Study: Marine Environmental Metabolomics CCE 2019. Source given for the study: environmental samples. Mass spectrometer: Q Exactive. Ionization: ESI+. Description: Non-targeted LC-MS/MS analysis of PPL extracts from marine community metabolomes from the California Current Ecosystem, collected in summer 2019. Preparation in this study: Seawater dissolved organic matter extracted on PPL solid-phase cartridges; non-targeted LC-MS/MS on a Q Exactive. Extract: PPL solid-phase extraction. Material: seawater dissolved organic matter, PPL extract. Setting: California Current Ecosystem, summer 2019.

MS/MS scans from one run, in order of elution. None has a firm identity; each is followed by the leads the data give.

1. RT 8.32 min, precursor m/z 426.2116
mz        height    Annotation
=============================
377.1581  999
331.1541  772       C19H23O5+ (C2H9NO3 lost)
359.1486  712
317.1382  705       C18H21O5+ (C3H11NO3 lost)
271.1330  592
391.1711  544
349.1647  493       C19H25O6+ (C2H7NO2 lost)
299.1279  491       C18H19O4+ (C3H13NO4 lost)
409.1854  467
313.1436  447       C19H21O4+ (C2H11NO4 lost)
345.1329  418
229.1225  415       C15H17O2+ (C6H15NO6 lost)
303.1590  415       C18H23O4+ (C3H9NO4 lost)
257.1172  383
253.1226  362
243.1371  344
327.1231  337       C19H19O5+ (C2H13NO3 lost)
285.1487  325       C18H21O3+ (C3H11NO5 lost)
211.1128  325       C15H15O+
345.1703  325       C20H25O5+ (CH7NO3 lost)
331.1906  324       C20H27O4+ (CH5NO4 lost)
289.1435  308       C17H21O4+ (C4H11NO4 lost)
215.1065  299       C14H15O2+
359.1863  296
281.1176  289       C18H17O3+ (C3H15NO5 lost)
285.1125  289
363.1802  266       C20H27O6+ (CH5NO2 lost)
299.1642  262       C19H23O3+ (C2H9NO5 lost)
225.1276  261       C16H17O+
107.0860  260       C8H11+
119.0859  254       C9H11+
239.1079  253
391.2134  253
341.1752  251
313.1802  246       C20H25O3+ (CH7NO5 lost)
173.0956  239
ID: C21H32NO8+; most likely C21H28O8 as [M+NH4]+. No structure assigned. Confidence 0.98.

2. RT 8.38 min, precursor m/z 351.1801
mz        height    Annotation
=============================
273.1487  999       C17H21O3+ (C2H6O3 lost)
351.1812  811       C19H27O6+ precursor
259.1326  797
301.1433  706       C18H21O4+ (CH6O2 lost)
245.1538  691       C16H21O2+ (C3H6O4 lost)
133.1014  690       C10H13+
333.1694  667
213.1276  665       C15H17O+ (C4H10O5 lost)
231.1378  660       C15H19O2+ (C4H8O4 lost)
319.1547  640       C18H23O5+ (CH4O lost)
185.1328  634       C14H17+ (C5H10O6 lost)
145.1013  625
171.1169  620       C13H15+ (C6H12O6 lost)
217.1219  606
157.1012  593
255.1383  577       C17H19O2+ (C2H8O4 lost)
291.1593  559       C17H23O4+ (C2H4O2 lost)
107.0859  551       C8H11+
231.1015  545       C14H15O3+ (C5H12O3 lost)
241.1222  540       C16H17O2+ (C3H10O4 lost)
227.1438  536       C16H19O+ (C3H8O5 lost)
121.1014  534       C9H13+
185.0964  524       C13H13O+ (C6H14O5 lost)
213.0918  514
245.1166  505
199.1120  504       C14H15O+ (C5H12O5 lost)
203.1068  493       C13H15O2+ (C6H12O4 lost)
119.0855  483       C9H11+
105.0701  480       C8H9+
173.0958  447
149.0963  441       C10H13O+
93.0705   431       C7H9+
159.1170  413       C12H15+ (C7H12O6 lost)
123.0806  412       C8H11O+
287.1641  409       C18H23O3+ (CH2O2 + H2O lost)
315.1955  408
ID: C19H27O6+; most likely C19H26O6 as [M+H]+. No structure assigned. Confidence 0.86.

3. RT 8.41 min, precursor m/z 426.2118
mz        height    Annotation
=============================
377.1588  999
331.1544  858       C19H23O5+ (C2H9NO3 lost)
299.1287  637       C18H19O4+ (C3H13NO4 lost)
317.1389  591       C18H21O5+ (C3H11NO3 lost)
359.1486  556
391.1713  519
271.1333  483
409.1859  409       C21H29O8+ (NH3 lost)
345.1337  406       C19H21O6+ (C2H11NO2 lost)
349.1650  398       C19H25O6+ (C2H7NO2 lost)
313.1438  379       C19H21O4+ (C2H11NO4 lost)
303.1596  370       C18H23O4+ (C3H9NO4 lost)
257.1172  350
285.1489  336       C18H21O3+ (C3H11NO5 lost)
239.1069  333
243.1375  330
229.1220  325       C15H17O2+ (C6H15NO6 lost)
359.1864  322
363.1814  313       C20H27O6+ (CH5NO2 lost)
171.1170  303       C13H15+
289.1435  293       C17H21O4+ (C4H11NO4 lost)
211.1122  273       C15H15O+
285.1126  272
345.1710  272       C20H25O5+ (CH7NO3 lost)
391.2218  271
217.1223  261       C14H17O2+
299.1643  250       C19H23O3+ (C2H9NO5 lost)
173.0954  249
215.1074  248       C14H15O2+
119.0859  248       C9H11+
199.1118  246       C14H15O+
327.1228  238       C19H19O5+ (C2H13NO3 lost)
253.1228  228
275.1284  226       C16H19O4+ (C5H13NO4 lost)
201.0909  223       C13H13O2+
233.1170  220       C14H17O3+ (C7H15NO5 lost)
ID: C21H32NO8+; most likely C21H28O8 as [M+NH4]+. No structure assigned. Confidence 0.97.

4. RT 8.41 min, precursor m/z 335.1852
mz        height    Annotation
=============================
303.1587  999
335.1857  695       C19H27O5+ precursor
257.1539  206       C17H21O2+ (C2H6O3 lost)
317.1752  199       C19H25O4+ (H2O lost)
229.1227  190       C15H17O2+ (C4H10O3 lost)
215.1069  186       C14H15O2+ (C5H12O3 lost)
275.1283  186       C16H19O4+ (C3H8O lost)
257.1175  184       C16H17O3+ (C3H10O2 lost)
159.1171  175       C12H15+ (C7H12O5 lost)
187.1117  173       C13H15O+ (C6H12O4 lost)
243.1015  167
157.1012  166
145.1011  166
243.1384  163       C16H19O2+ (C3H8O3 lost)
247.0965  160       C14H15O4+ (C5H12O lost)
119.0856  159       C9H11+
215.1422  153
171.1166  149       C13H15+ (C6H12O5 lost)
201.0910  146       C13H13O2+ (C6H14O3 lost)
285.1487  146       C18H21O3+ (CH6O2 lost)
275.1644  136       C17H23O3+ (C2H4O2 lost)
173.0962  133
177.0912  130       C11H13O2+ (C8H14O3 lost)
107.0859  130       C8H11+
161.0957  126       C11H13O+ (C8H14O4 lost)
201.1272  122       C14H17O+ (C5H10O4 lost)
133.1012  120       C10H13+
159.0807  119       C11H11O+ (C8H16O4 lost)
197.1326  119       C15H17+ (C4H10O5 lost)
197.0963  118
289.1799  117       C18H25O3+ (CH2O2 lost)
303.1236  117
143.0856  116       C11H11+ (C8H16O5 lost)
183.1168  113       C14H15+ (C5H12O5 lost)
169.1015  111       C13H13+ (C6H14O5 lost)
131.0855  110       C10H11+
ID: Ion formula C19H27O5+; adduct and structure open. Confidence 1.00.

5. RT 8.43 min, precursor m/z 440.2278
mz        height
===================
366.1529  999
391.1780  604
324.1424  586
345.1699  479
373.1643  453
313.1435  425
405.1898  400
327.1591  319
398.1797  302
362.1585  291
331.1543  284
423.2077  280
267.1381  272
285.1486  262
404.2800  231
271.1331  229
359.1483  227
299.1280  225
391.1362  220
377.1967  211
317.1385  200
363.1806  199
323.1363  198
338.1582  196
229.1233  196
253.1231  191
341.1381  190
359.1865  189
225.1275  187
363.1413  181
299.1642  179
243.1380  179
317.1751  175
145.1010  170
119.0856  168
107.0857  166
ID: C22H34NO8+; most likely C22H30O8 as [M+NH4]+. No structure assigned.

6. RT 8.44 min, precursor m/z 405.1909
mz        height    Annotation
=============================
405.1919  999       C22H29O7+ precursor
327.1591  388       C20H23O4+ (C2H6O3 lost)
313.1441  374       C19H21O4+ (C3H8O3 lost)
309.1490  348       C20H21O3+ (C2H8O4 lost)
253.1228  326       C17H17O2+ (C5H12O5 lost)
345.1708  309       C20H25O5+ (C2H4O2 lost)
211.1117  305       C15H15O+ (C7H14O6 lost)
267.1384  302       C18H19O2+ (C4H10O5 lost)
157.1010  290
295.1328  290       C19H19O3+ (C3H10O4 lost)
225.1286  287       C16H17O+ (C6H12O6 lost)
93.0704   286       C7H9+
119.0858  283       C9H11+
387.2228  282
373.1647  275       C21H25O6+ (CH4O lost)
107.0861  272       C8H11+
171.1170  271       C13H15+
239.1432  264       C17H19O+ (C5H10O6 lost)
285.1487  257       C18H21O3+ (C4H8O4 lost)
299.1647  250       C19H23O3+ (C3H6O4 lost)
95.0860   248       C7H11+
145.1014  243
239.1074  238       C16H15O2+ (C6H14O5 lost)
109.0651  233       C7H9O+
187.1122  229       C13H15O+
123.0806  227       C8H11O+
159.0803  225       C11H11O+
387.1759  225
105.0703  222       C8H9+
197.1325  217       C15H17+
135.0805  215       C9H11O+
95.0498   213       C6H7O+
133.1011  213       C10H13+
121.1016  212       C9H13+
341.2120  212
213.1272  211       C15H17O+ (C7H12O6 lost)
ID: C22H29O7+; most likely C22H28O7 as [M+H]+. No structure assigned. Confidence 0.83.

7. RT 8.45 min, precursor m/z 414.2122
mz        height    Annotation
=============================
365.1591  999
319.1544  635       C18H23O5+ (C2H9NO3 lost)
287.1281  633       C17H19O4+ (C3H13NO4 lost)
305.1387  620       C17H21O5+ (C3H11NO3 lost)
347.1494  571       C19H23O6+ (CH9NO2 lost)
259.1335  525
333.1341  505       C18H21O6+ (C2H11NO2 lost)
245.1169  480
379.1742  441
273.1130  439
227.1067  418       C15H15O2+ (C5H17NO6 lost)
301.1440  391       C18H21O4+ (C2H11NO4 lost)
315.1231  385       C18H19O5+ (C2H13NO3 lost)
337.1649  384       C18H25O6+ (C2H7NO2 lost)
231.1025  293
231.1380  282       C15H19O2+ (C5H13NO6 lost)
255.1021  272
277.1437  270       C16H21O4+ (C4H11NO4 lost)
203.1066  262       C13H15O2+
291.1233  260
241.1234  259
217.1223  257       C14H17O2+ (C6H15NO6 lost)
397.1841  255
199.1122  244       C14H15O+
273.1487  237       C17H21O3+ (C3H11NO5 lost)
173.0957  229
213.1273  227       C15H17O+
119.0856  225       C9H11+
269.1180  224       C17H17O3+ (C3H15NO5 lost)
291.1592  223       C17H23O4+ (C3H9NO4 lost)
185.0966  209       C13H13O+
135.0807  208       C9H11O+
333.1707  208       C19H25O5+ (CH7NO3 lost)
171.1165  203       C13H15+
329.1404  201       C19H21O5+ (CH11NO3 lost)
243.1386  201
ID: C20H32NO8+; most likely C20H28O8 as [M+NH4]+. No structure assigned. Confidence 0.97.

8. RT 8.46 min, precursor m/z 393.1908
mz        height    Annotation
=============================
315.1593  999       C19H23O4+ (C2H6O3 lost)
241.1225  928       C16H17O2+ (C5H12O5 lost)
393.1935  806       C21H29O7+ precursor
255.1382  782       C17H19O2+ (C4H10O5 lost)
283.1331  713       C18H19O3+ (C3H10O4 lost)
301.1439  691       C18H21O4+ (C3H8O3 lost)
361.1646  641       C20H25O6+ (CH4O lost)
319.1541  624       C18H23O5+ (C3H6O2 lost)
227.1072  593       C15H15O2+ (C6H14O5 lost)
343.1544  541       C20H23O5+ (CH6O2 lost)
269.1535  539       C18H21O2+ (C3H8O5 lost)
297.1489  537       C19H21O3+ (C2H8O4 lost)
213.1278  520       C15H17O+ (C6H12O6 lost)
173.0959  490
171.1168  488       C13H15+
107.0858  477       C8H11+
185.1324  474       C14H17+
269.1176  464
199.1119  447       C14H15O+ (C7H14O6 lost)
333.1706  443       C19H25O5+ (C2H4O2 lost)
227.1419  438
273.1472  437
157.1016  436
287.1273  431
159.0807  427       C11H11O+
109.0654  422       C7H9O+
145.1012  421
223.1125  418
119.0858  415       C9H11+
287.1640  415       C18H23O3+ (C3H6O4 lost)
131.0856  409       C10H11+
183.1169  399       C14H15+
83.0497   396       C5H7O+
237.1283  393
93.0702   384       C7H9+
209.1331  382       C16H17+ (C5H12O7 lost)
ID: C21H29O7+; most likely C21H28O7 as [M+H]+. No structure assigned. Confidence 0.85.

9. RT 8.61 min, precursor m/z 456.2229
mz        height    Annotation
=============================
407.1667  999
361.1642  869
329.1384  768       C19H21O5+ (C3H13NO4 lost)
347.1495  725       C19H23O6+ (C3H11NO3 lost)
375.1436  672       C20H23O7+ (C2H11NO2 lost)
389.1535  639
269.1176  619
329.1749  565       C20H25O4+ (C2H9NO5 lost)
389.2034  550
259.1331  546       C16H19O3+ (C6H15NO6 lost)
301.1433  504
241.1226  499       C16H17O2+
287.1277  487
273.1111  468
297.1125  468
379.1756  448       C20H27O7+ (C2H7NO2 lost)
357.1322  428
199.1124  406       C14H15O+
283.1328  406
343.1539  399       C20H23O5+ (C2H11NO4 lost)
315.1227  398
255.1015  386
227.1080  385       C15H15O2+
229.1227  385       C15H17O2+
231.1010  379
109.0653  376       C7H9O+
343.1868  375
311.1280  374       C19H19O4+ (C3H15NO5 lost)
421.1747  369
357.1664  367
245.1189  365       C15H17O3+
319.1537  364
333.1327  362
173.0960  358
361.2021  357       C21H29O5+ (CH5NO4 lost)
315.1589  353       C19H23O4+ (C3H11NO5 lost)
ID: C22H34NO9+; most likely C22H30O9 as [M+NH4]+. No structure assigned. Confidence 0.97.

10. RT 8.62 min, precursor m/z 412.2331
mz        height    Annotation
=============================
363.1435  999
317.1752  883       C19H25O4+ (C2H9NO3 lost)
363.1814  784       C20H27O6+ (CH7NO lost)
303.1232  764
345.1704  696       C20H25O5+ (CH9NO2 lost)
377.1983  648       C21H29O6+ (H2O + NH3 lost)
257.1178  641
285.1488  620       C18H21O3+ (C3H13NO4 lost)
317.1382  606       C18H21O5+ (C3H13NO2 lost)
345.1332  559
335.1487  553       C18H23O6+ (C3H11NO lost)
257.1530  551
299.1645  537       C19H23O3+ (C2H11NO4 lost)
243.1019  527
377.1560  480
229.1225  479
215.1071  476       C14H15O2+ (C7H19NO5 lost)
243.1378  465
289.1436  463
285.1125  459
395.1628  453
217.1223  440       C14H17O2+ (C7H17NO5 lost)
303.1592  430       C18H23O4+ (C3H11NO3 lost)
327.1595  429       C20H23O4+ (CH11NO3 lost)
239.1426  405
313.1436  402       C19H21O4+ (C2H13NO3 lost)
275.1285  398
395.2154  378
267.1379  377       C18H19O2+ (C3H15NO5 lost)
349.2014  361       C20H29O5+ (CH5NO2 lost)
271.1333  361
331.1175  357
359.1859  356       C21H27O5+ (2 H2O + NH3 lost)
203.1072  344       C13H15O2+
335.1857  337       C19H27O5+ (C2H7NO2 lost)
173.0961  331
ID: C21H34NO7+; most likely C21H30O7 as [M+NH4]+. No structure assigned. Confidence 0.94.

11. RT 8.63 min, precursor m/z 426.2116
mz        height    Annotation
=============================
377.1587  999
331.1540  800       C19H23O5+ (C2H9NO3 lost)
299.1278  800       C18H19O4+ (C3H13NO4 lost)
271.1331  624
317.1382  619       C18H21O5+ (C3H11NO3 lost)
359.1482  546
349.1645  512       C19H25O6+ (C2H7NO2 lost)
359.1861  499
345.1331  481       C19H21O6+ (C2H11NO2 lost)
409.1826  438
211.1117  396       C15H15O+
257.1175  382
313.1435  382       C19H21O4+ (C2H11NO4 lost)
289.1434  380       C17H21O4+ (C4H11NO4 lost)
229.1223  372       C15H17O2+ (C6H15NO6 lost)
243.1377  361
391.1699  349
215.1073  334       C14H15O2+
239.1073  324
303.1588  324
285.1488  314       C18H21O3+ (C3H11NO5 lost)
377.1979  312
363.1802  305       C20H27O6+ (CH5NO2 lost)
331.1910  300       C20H27O4+ (CH5NO4 lost)
391.2187  299
345.1703  296       C20H25O5+ (CH7NO3 lost)
119.0856  296       C9H11+
253.1229  294
225.1276  291       C16H17O+
331.1177  279       C18H19O6+ (C3H13NO2 lost)
327.1224  279
285.1125  277
173.0963  262
313.1792  259
281.1176  253       C18H17O3+ (C3H15NO5 lost)
327.1591  245       C20H23O4+ (CH9NO4 lost)
ID: C21H32NO8+; most likely C21H28O8 as [M+NH4]+. No structure assigned. Confidence 0.98.

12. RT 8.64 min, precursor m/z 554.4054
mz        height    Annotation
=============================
554.4051  999       C31H56NO7+ precursor
536.3923  190
312.2174  184       C17H30NO4+
518.3846  165       C31H52NO5+ (2 H2O lost)
156.1021  144       C8H14NO2+
95.0860   90        C7H11+
107.0858  72        C8H11+
121.1015  72        C9H13+
133.1012  60        C10H13+
238.1808  58        C14H24NO2+
119.0861  58        C9H11+
109.0654  54        C7H9O+
444.3478  54        C28H46NO3+ (C3H10O4 lost)
145.1015  53
268.1920  51        C15H26NO3+
294.2069  46        C17H28NO3+
95.0496   46        C6H7O+
81.0705   45        C6H9+
500.3736  45        C31H50NO4+ (3 H2O lost)
83.0497   45        C5H7O+
110.0968  44        C7H12N+
165.0917  42        C10H13O2+
123.0808  42        C8H11O+
109.1018  41        C8H13+
105.0703  41        C8H9+
135.0807  41        C9H11O+
462.3576  40        C28H48NO4+ (C3H8O3 lost)
147.0807  39        C10H11O+
201.0909  39        C13H13O2+
121.0649  38        C8H9O+
131.0857  38        C10H11+
173.0962  37
409.1622  37
161.0965  37        C11H13O+
93.0706   36        C7H9+
480.3678  36
ID: C31H56NO7+; most likely C31H55NO7 as [M+H]+. No structure assigned. This scan alone may not settle the call. Confidence 0.82.

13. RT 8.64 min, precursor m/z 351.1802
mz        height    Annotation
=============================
273.1487  999       C17H21O3+ (C2H6O3 lost)
351.1802  806       C19H27O6+ precursor
259.1330  791       C16H19O3+ (C3H8O3 lost)
231.1374  745
213.1275  725       C15H17O+ (C4H10O5 lost)
171.1167  725       C13H15+ (C6H12O6 lost)
319.1545  706       C18H23O5+ (CH4O lost)
199.1115  654       C14H15O+ (C5H12O5 lost)
301.1437  654       C18H21O4+ (CH6O2 lost)
241.1224  640       C16H17O2+ (C3H10O4 lost)
157.1012  639
159.1167  638       C12H15+ (C7H12O6 lost)
291.1591  625       C17H23O4+ (C2H4O2 lost)
217.1221  624       C14H17O2+ (C5H10O4 lost)
203.1065  610       C13H15O2+ (C6H12O4 lost)
245.1533  563
185.1324  558       C14H17+ (C5H10O6 lost)
231.1015  557       C14H15O3+ (C5H12O3 lost)
107.0859  555       C8H11+
105.0704  529       C8H9+
95.0860   526       C7H11+
333.1693  523
173.0963  513
145.1013  509
185.0961  492       C13H13O+ (C6H14O5 lost)
119.0858  492       C9H11+
245.1177  492       C15H17O3+ (C4H10O3 lost)
109.0651  478       C7H9O+
133.1013  469       C10H13+
255.1387  467       C17H19O2+ (C2H8O4 lost)
121.1014  460       C9H13+
173.1325  447       C13H17+ (C6H10O6 lost)
175.1118  442       C12H15O+ (C7H12O5 lost)
227.1068  428
123.0803  405       C8H11O+
187.1116  398       C13H15O+ (C6H12O5 lost)
ID: C19H27O6+; most likely C19H26O6 as [M+H]+. No structure assigned. Confidence 0.89.

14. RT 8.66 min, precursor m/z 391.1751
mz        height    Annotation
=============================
149.0234  999       C8H5O3+
391.1734  203       C21H27O7+ precursor
373.2011  100
359.1483  90
225.1273  85        C16H17O+ (C5H10O6 lost)
331.1546  85        C19H23O5+ (C2H4O2 lost)
211.1121  82        C15H15O+ (C6H12O6 lost)
145.1011  82
253.1229  80        C17H17O2+ (C4H10O5 lost)
299.1286  77        C18H19O4+ (C3H8O3 lost)
313.1802  76        C20H25O3+ (CH2O4 lost)
285.1493  74        C18H21O3+ (C3H6O4 lost)
271.1331  71        C17H19O3+ (C4H8O4 lost)
239.1081  69        C16H15O2+ (C5H12O5 lost)
157.1012  69
107.0859  67        C8H11+
341.1751  65
119.0858  63        C9H11+
171.1169  62        C13H15+
299.1646  61        C19H23O3+ (C2H4O4 lost)
161.0965  60        C11H13O+
109.0651  59        C7H9O+
313.1437  58        C19H21O4+ (C2H6O3 lost)
243.1389  57        C16H19O2+ (C5H8O5 lost)
183.1173  56        C14H15+
267.1386  56        C18H19O2+ (C3H8O5 lost)
95.0859   56        C7H11+
169.1012  56        C13H13+
133.1013  54        C10H13+
93.0704   54        C7H9+
271.1664  54
197.1322  53        C15H17+ (C6H10O7 lost)
187.1117  52        C13H15O+
229.1224  52        C15H17O2+ (C6H10O5 lost)
199.1115  52        C14H15O+ (C7H12O6 lost)
131.0856  52        C10H11+
ID: C21H27O7+; most likely C21H26O7 as [M+H]+. No structure assigned. Confidence 0.77.

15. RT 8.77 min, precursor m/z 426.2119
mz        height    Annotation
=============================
377.1577  999
317.1385  719       C18H21O5+ (C3H11NO3 lost)
331.1540  679       C19H23O5+ (C2H9NO3 lost)
299.1279  622       C18H19O4+ (C3H13NO4 lost)
271.1328  581
345.1334  549       C19H21O6+ (C2H11NO2 lost)
257.1177  541
391.1699  538
359.1858  501
349.1646  477       C19H25O6+ (C2H7NO2 lost)
359.1476  470
229.1222  415       C15H17O2+ (C6H15NO6 lost)
289.1434  396       C17H21O4+ (C4H11NO4 lost)
391.2200  381
211.1123  369       C15H15O+
299.1642  369       C19H23O3+ (C2H9NO5 lost)
243.1379  359       C16H19O2+ (C5H13NO6 lost)
239.1078  355
285.1485  353       C18H21O3+ (C3H11NO5 lost)
285.1124  351
253.1233  333
331.1913  332       C20H27O4+ (CH5NO4 lost)
377.2029  332
171.1167  325       C13H15+
303.1598  323       C18H23O4+ (C3H9NO4 lost)
409.1820  311
109.0652  305       C7H9O+
317.1748  302       C19H25O4+ (C2H7NO4 lost)
327.1227  292       C19H19O5+ (C2H13NO3 lost)
145.1011  291
187.1114  288       C13H15O+
157.1006  288
119.0859  282       C9H11+
159.1164  280       C12H15+
363.1803  279       C20H27O6+ (CH5NO2 lost)
257.1537  278       C17H21O2+ (C4H11NO6 lost)
ID: C21H32NO8+; most likely C21H28O8 as [M+NH4]+. No structure assigned. Confidence 0.97.

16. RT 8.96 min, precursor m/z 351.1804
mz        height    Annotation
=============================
273.1490  999       C17H21O3+ (C2H6O3 lost)
259.1331  815       C16H19O3+ (C3H8O3 lost)
231.1381  661       C15H19O2+ (C4H8O4 lost)
213.1274  630       C15H17O+ (C4H10O5 lost)
319.1548  626       C18H23O5+ (CH4O lost)
171.1167  625       C13H15+ (C6H12O6 lost)
185.1323  617       C14H17+ (C5H10O6 lost)
351.1827  604       C19H27O6+ precursor
233.1171  592       C14H17O3+ (C5H10O3 lost)
217.1216  567
301.1432  519       C18H21O4+ (CH6O2 lost)
157.1012  518
241.1220  510
199.1120  492       C14H15O+ (C5H12O5 lost)
291.1596  492       C17H23O4+ (C2H4O2 lost)
333.1700  492       C19H25O5+ (H2O lost)
119.0858  489       C9H11+
205.1223  486       C13H17O2+ (C6H10O4 lost)
203.1067  479       C13H15O2+ (C6H12O4 lost)
245.1540  474       C16H21O2+ (C3H6O4 lost)
145.1010  461
231.1025  433       C14H15O3+ (C5H12O3 lost)
107.0859  433       C8H11+
133.1015  432       C10H13+
121.1014  425       C9H13+
217.0868  417       C13H13O3+ (C6H14O3 lost)
161.0962  416       C11H13O+ (C8H14O5 lost)
213.0918  409
227.1429  381       C16H19O+ (C3H8O5 lost)
163.0754  378       C10H11O2+ (C9H16O4 lost)
227.1070  375
173.0959  374
189.0912  365       C12H13O2+ (C7H14O4 lost)
135.0806  364       C9H11O+
95.0860   362       C7H11+
259.0964  353
ID: C19H27O6+; most likely C19H26O6 as [M+H]+. No structure assigned. Confidence 0.87.
